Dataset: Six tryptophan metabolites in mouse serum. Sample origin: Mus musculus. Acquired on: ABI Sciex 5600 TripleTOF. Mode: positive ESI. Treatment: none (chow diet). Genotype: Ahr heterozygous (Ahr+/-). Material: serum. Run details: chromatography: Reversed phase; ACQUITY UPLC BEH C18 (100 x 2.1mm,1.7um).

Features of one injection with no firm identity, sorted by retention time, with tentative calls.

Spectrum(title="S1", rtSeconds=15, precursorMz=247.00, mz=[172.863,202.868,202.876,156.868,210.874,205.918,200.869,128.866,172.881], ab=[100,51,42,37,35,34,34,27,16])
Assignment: Reads as inorganic or metal-containing ion. Estimated probability 0.80.

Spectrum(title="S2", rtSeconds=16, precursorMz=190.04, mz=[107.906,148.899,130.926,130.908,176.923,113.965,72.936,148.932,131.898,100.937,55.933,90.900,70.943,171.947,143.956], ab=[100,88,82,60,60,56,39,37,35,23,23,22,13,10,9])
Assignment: Reads as inorganic or metal-containing ion. This scan alone may not settle the call. Estimated probability 0.78. The spectrum may be mixed.

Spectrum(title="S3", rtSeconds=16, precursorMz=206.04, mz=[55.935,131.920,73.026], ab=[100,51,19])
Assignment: Reads as inorganic or metal-containing ion. This scan alone may not settle the call. Estimated probability 0.78.

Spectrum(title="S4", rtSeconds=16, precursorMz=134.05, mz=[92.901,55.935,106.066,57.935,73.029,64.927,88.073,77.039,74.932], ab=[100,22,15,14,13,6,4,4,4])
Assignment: Reads as inorganic or metal-containing ion. Estimated probability 0.80.

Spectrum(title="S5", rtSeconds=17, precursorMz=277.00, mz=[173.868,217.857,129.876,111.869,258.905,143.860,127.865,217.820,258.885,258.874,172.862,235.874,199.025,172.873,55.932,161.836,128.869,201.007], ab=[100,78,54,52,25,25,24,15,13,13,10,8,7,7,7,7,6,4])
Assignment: Reads as inorganic or metal-containing ion. Estimated probability 0.80.

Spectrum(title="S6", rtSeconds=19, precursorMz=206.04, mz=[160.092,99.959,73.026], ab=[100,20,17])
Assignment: Reads as inorganic or metal-containing ion. This scan alone may not settle the call. Estimated probability 0.78.

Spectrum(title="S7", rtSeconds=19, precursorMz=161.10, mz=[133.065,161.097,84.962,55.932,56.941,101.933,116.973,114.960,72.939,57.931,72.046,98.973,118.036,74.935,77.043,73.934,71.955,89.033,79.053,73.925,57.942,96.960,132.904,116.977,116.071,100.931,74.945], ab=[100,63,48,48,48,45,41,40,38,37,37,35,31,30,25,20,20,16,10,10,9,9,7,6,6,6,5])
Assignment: Reads as inorganic or metal-containing ion. Estimated probability 0.80. The spectrum may be mixed.

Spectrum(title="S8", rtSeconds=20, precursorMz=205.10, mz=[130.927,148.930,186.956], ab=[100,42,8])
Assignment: Reads as inorganic or metal-containing ion. This scan alone may not settle the call. Estimated probability 0.78.

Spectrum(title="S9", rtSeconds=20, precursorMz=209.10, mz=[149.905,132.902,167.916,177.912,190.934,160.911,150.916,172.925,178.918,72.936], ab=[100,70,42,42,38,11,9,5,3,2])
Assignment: Reads as inorganic or metal-containing ion. Estimated probability 0.80.

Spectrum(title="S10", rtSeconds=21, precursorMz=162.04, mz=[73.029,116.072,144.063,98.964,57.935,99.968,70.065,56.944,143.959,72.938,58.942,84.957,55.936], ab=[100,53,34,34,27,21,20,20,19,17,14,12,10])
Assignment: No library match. No confident formula. Fragments with one fitting formula: 73.029 C3H5O2+.

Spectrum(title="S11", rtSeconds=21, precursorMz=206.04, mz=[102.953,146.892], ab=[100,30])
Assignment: Reads as inorganic or metal-containing ion. This scan alone may not settle the call. Estimated probability 0.78.

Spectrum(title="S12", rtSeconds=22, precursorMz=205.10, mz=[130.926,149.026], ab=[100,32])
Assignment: Reads as inorganic or metal-containing ion. This scan alone may not settle the call. Estimated probability 0.78.

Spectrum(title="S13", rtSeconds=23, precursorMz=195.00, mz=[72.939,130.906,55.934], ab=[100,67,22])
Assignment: Reads as inorganic or metal-containing ion. This scan alone may not settle the call. Estimated probability 0.78.

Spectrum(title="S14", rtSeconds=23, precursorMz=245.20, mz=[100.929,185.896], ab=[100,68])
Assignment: Reads as inorganic or metal-containing ion. This scan alone may not settle the call. Estimated probability 0.78.

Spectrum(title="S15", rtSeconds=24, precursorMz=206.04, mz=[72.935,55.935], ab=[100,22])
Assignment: Reads as inorganic or metal-containing ion. This scan alone may not settle the call. Estimated probability 0.78.

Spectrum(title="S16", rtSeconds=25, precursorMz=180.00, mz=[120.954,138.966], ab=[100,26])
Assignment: Reads as inorganic or metal-containing ion. This scan alone may not settle the call. Estimated probability 0.78.
